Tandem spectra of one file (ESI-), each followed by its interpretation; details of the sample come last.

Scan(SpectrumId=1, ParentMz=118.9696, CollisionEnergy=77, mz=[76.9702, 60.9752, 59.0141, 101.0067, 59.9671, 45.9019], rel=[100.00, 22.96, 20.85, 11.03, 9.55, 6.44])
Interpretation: Reads as inorganic or metal-containing ion. Confidence 0.80. tR 530 s.

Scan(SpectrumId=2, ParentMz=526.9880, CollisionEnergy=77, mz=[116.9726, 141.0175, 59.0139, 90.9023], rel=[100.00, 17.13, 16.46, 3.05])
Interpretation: Reads as inorganic or metal-containing ion. Confidence 0.80. tR 534 s.

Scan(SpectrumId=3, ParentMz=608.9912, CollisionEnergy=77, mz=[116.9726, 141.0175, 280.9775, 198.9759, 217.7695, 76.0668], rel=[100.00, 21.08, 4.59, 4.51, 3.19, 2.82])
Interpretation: Reads as inorganic or metal-containing ion. Confidence 0.80. tR 534 s.

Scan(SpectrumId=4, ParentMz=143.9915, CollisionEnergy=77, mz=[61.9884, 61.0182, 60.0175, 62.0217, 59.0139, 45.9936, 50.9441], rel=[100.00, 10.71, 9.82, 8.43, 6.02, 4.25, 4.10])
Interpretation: Likely salt cluster ion: C2H3NO5Na-. Confidence 0.97. tR 534 s.

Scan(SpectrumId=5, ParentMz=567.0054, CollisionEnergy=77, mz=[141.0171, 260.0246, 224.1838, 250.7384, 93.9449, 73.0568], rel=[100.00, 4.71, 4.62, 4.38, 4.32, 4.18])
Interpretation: Likely salt cluster ion: C12H21O16PNa5-. A better scan would help confirm this. Confidence 0.74. tR 534 s.

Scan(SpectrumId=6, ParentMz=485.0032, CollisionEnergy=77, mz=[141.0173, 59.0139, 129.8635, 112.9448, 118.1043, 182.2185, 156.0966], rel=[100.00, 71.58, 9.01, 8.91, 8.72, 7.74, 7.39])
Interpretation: Likely salt cluster ion: C12H18O12Na4K-. A better scan would help confirm this. Confidence 0.80. tR 534 s.

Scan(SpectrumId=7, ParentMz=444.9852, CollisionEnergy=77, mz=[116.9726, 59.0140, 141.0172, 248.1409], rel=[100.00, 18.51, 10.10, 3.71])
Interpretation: Reads as inorganic or metal-containing ion. A better scan would help confirm this. Confidence 0.78. tR 535 s.

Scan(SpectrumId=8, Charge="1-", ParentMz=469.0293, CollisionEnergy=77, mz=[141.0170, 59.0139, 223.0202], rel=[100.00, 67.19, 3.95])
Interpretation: Likely salt cluster ion: C12H18O12Na5-. Confidence 0.92. tR 535 s.

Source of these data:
MS platform: Thermo Orbitrap Exploris 240
This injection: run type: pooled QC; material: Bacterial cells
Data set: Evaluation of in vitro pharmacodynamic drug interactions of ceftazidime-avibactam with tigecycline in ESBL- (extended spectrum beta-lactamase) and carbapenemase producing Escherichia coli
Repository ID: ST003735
